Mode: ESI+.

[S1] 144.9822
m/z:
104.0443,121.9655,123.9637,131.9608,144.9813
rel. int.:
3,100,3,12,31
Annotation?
Likely inorganic or metal-containing ion. Estimated probability 0.80. Retention time: 583 s.

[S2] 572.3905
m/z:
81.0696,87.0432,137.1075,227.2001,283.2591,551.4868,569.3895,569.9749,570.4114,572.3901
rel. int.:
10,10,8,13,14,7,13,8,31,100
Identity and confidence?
Low-mass fragments fit 137.1075 C8H13N2+, 87.0432 C4H7O2+, 81.0696 C6H9+. No formula scored well. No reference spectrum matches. Retention time: 571 s.

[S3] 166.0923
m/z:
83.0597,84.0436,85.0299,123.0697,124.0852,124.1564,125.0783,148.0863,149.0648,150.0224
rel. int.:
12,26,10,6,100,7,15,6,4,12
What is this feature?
Low-mass fragments fit 84.0436 C4H6NO+. Possible markers: 84.0436 (glutamate or glutamine fragment). No formula scored well. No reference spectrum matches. Retention time: 556 s.

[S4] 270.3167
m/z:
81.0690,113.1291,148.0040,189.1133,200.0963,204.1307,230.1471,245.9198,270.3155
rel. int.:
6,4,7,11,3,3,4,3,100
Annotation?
Tentative composition C18H40N+. This scan alone may not settle the call. Retention time: 566 s.

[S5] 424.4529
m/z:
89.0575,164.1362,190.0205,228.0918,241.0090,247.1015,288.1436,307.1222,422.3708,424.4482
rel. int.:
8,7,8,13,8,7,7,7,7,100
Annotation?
Tentative composition C28H58NO+. This scan alone may not settle the call. Retention time: 598 s.

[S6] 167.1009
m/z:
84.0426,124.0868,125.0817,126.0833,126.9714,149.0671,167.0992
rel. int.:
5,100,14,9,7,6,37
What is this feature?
Likely formula C8H11N3O ([M+H]+, ion C8H12N3O+). Likely class: Organonitrogen compounds. What was isolated is the M+1 isotope of that ion. Estimated probability 0.91. Retention time: 557 s.

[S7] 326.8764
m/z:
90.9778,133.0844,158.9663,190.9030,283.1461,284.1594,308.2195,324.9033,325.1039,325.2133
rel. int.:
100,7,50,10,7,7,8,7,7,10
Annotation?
Likely inorganic or metal-containing ion. Estimated probability 0.80. Retention time: 603 s.

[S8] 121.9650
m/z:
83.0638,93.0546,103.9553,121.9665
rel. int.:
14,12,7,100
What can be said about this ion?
Likely inorganic or metal-containing ion. This scan alone may not settle the call. Estimated probability 0.67. Retention time: 572 s.

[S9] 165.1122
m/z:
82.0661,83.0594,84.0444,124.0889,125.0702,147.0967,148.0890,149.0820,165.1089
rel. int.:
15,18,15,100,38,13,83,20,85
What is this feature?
Low-mass fragments fit 83.0594 C4H7N2+. No formula scored well. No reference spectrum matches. Retention time: 559 s.

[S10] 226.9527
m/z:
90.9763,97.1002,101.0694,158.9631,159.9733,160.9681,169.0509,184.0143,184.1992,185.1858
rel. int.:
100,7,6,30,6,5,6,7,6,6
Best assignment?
Reads as salt cluster ion (C3HO4F3Na3+). Estimated probability 0.97. Retention time: 619 s.

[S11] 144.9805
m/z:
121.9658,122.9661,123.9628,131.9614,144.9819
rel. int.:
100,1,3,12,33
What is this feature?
Likely inorganic or metal-containing ion. Estimated probability 0.80. Retention time: 621 s.

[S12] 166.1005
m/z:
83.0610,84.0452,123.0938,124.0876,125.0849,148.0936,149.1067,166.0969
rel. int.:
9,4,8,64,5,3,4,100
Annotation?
Mass differences fit HNCO to 123.0938. No formula scored well. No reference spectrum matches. Retention time: 610 s.

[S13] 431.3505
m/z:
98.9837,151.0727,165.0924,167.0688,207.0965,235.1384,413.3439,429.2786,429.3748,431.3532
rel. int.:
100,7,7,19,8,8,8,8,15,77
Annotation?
Tentative composition C28H47O3+. This scan alone may not settle the call. Much of the strong signal is not assigned to this ion. Retention time: 553 s.

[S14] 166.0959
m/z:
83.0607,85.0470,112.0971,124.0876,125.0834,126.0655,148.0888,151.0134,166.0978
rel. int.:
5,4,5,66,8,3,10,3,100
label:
C4H7N2+ (loss of C4H5NO),-,-,C6H10N3+ (loss of C2H2O),-,-,-,-,C8H12N3O+ (precursor)
What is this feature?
Likely formula C8H11N3O ([M+H]+, ion C8H12N3O+). Estimated probability 0.86. Retention time: 606 s.
Possible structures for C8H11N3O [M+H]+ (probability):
- CC(=O)Nc1ccc(C)c(N)n1 (in silico), p=8%
- CC(=O)Nc1cc(C)cc(N)n1 (in silico), p=4%
- CC(=O)Nc1nc(N)ccc1C (in silico), p=3%
- other, p=85%

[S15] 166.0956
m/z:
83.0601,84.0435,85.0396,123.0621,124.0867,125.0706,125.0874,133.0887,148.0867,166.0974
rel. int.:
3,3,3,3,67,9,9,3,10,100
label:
C4H7N2+ (loss of C4H5NO),C4H6NO+ (loss of C4H6N2),C3H5N2O+ (loss of C5H7N),-,C6H10N3+ (loss of C2H2O),C6H9N2O+ (loss of C2H3N),-,-,C8H10N3+ (loss of H2O),C8H12N3O+ (precursor)
What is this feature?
Likely formula C8H11N3O ([M+H]+, ion C8H12N3O+). Estimated probability 0.88. Retention time: 555 s.
Possible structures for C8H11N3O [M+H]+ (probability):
- CC(=O)Nc1ccc(C)c(N)n1 (in silico), p=8%
- CC(=O)Nc1cc(C)cc(N)n1 (in silico), p=4%
- CC(=O)Nc1nc(N)ccc1C (in silico), p=3%
- other, p=85%

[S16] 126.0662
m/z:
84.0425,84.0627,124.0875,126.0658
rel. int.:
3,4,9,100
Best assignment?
Tentative composition C5H8N3O+. Retention time: 560 s.

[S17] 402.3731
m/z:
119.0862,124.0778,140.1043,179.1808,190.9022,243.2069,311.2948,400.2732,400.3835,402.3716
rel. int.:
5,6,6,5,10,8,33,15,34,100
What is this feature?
Tentative composition C27H48NO+. This scan alone may not settle the call. Retention time: 566 s.

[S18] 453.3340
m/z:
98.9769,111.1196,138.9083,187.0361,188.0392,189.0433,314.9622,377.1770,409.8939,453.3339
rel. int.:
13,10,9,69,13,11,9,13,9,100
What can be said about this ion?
Tentative composition C30H45O3+. This scan alone may not settle the call. Much of the strong signal is not assigned to this ion. Retention time: 552 s.

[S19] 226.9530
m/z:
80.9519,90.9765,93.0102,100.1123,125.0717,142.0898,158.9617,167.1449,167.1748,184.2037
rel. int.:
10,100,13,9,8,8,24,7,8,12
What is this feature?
Reads as salt cluster ion (C3H3O6Na4+). Estimated probability 0.97. Retention time: 587 s.

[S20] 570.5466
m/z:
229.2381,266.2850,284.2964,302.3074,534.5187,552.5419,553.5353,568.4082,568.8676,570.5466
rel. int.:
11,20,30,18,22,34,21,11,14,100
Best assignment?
Tentative composition C35H72NO4+. Retention time: 579 s.

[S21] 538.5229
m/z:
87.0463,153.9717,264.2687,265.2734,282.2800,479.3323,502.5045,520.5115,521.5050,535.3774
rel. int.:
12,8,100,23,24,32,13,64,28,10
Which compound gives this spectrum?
Composition C34H68NO3+; not identified further. This scan alone may not settle the call. Retention time: 595 s.

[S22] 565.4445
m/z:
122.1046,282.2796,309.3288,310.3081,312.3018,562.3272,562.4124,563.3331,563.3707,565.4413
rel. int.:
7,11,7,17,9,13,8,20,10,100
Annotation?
Tentative composition C32H62NaO6+. Another ion of the same compound would help confirm this. Retention time: 584 s.

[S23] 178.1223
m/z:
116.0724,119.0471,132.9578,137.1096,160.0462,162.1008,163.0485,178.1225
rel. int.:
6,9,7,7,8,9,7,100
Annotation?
Composition C11H16NO+; not identified further. This scan alone may not settle the call. Retention time: 563 s.

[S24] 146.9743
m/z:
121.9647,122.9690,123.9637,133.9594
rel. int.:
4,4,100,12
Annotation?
Likely inorganic or metal-containing ion. Estimated probability 0.80. Retention time: 617 s.

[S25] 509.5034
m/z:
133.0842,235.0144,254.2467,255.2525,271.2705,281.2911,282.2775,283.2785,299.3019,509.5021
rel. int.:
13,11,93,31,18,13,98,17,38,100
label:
-,-,C16H32NO+,-,-,-,C18H36NO+,-,-,C32H65N2O2+ (precursor)
Which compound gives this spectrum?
Tentative composition C32H65N2O2+. Likely class: Fatty Acyls. Estimated probability 0.57. Retention time: 582 s.
Possible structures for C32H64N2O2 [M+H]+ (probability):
- N-[2-(tetradecanoylamino)ethyl]hexadecanamide, CCCCCCCCCCCCCCCC(=O)NCCNC(=O)CCCCCCCCCCCCC, p=14%
- N-[4-(tetradecanoylamino)butyl]tetradecanamide, CCCCCCCCCCCCCC(=O)NCCCCNC(=O)CCCCCCCCCCCCC, p=5%
- other, p=81%

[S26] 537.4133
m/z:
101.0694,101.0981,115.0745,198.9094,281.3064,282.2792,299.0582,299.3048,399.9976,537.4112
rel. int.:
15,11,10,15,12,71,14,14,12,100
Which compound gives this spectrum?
Tentative composition C30H58NaO6+. Another ion of the same compound would help confirm this. Retention time: 556 s.

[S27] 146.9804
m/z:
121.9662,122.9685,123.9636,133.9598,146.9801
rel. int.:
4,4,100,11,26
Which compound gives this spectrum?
Likely inorganic or metal-containing ion. Estimated probability 0.80. Retention time: 614 s.

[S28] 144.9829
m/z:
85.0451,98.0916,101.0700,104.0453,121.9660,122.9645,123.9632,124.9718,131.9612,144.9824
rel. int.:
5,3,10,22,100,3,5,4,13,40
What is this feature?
Likely inorganic or metal-containing ion. Estimated probability 0.80. Retention time: 554 s.

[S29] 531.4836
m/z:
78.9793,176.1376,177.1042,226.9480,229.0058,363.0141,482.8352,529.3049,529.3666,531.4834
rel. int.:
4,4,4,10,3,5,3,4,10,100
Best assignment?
Tentative composition C32H64N2NaO2+. Another ion of the same compound would help confirm this. Retention time: 582 s.

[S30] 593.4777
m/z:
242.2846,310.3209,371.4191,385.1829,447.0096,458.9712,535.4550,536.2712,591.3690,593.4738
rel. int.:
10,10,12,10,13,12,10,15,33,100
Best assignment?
Tentative composition C36H65O6+. This scan alone may not settle the call. Retention time: 615 s.

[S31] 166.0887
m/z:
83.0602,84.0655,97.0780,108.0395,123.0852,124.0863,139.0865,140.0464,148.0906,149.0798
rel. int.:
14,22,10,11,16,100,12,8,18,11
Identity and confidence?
No formula scored well. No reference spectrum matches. Retention time: 570 s.

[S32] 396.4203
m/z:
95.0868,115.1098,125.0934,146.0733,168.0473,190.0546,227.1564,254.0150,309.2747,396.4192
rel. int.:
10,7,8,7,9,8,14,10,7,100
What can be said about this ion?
Tentative composition C26H54NO+. This scan alone may not settle the call. Retention time: 564 s.

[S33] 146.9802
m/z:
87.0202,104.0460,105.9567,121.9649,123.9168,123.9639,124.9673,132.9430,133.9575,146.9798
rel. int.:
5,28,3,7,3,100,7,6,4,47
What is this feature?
Likely inorganic or metal-containing ion. Estimated probability 0.80. Retention time: 558 s.

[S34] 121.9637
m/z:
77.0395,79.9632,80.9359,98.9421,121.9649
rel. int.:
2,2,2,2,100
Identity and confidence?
Likely inorganic or metal-containing ion. Estimated probability 0.65. Retention time: 615 s.

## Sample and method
Source: Homo sapiens
MS platform: maXis impact HD
Method: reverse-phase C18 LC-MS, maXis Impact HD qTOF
Extract: 90% ethanol-water
Material: stool (fecal swab)
Data set: American Gut Phase 1 - Metabolomics
MassIVE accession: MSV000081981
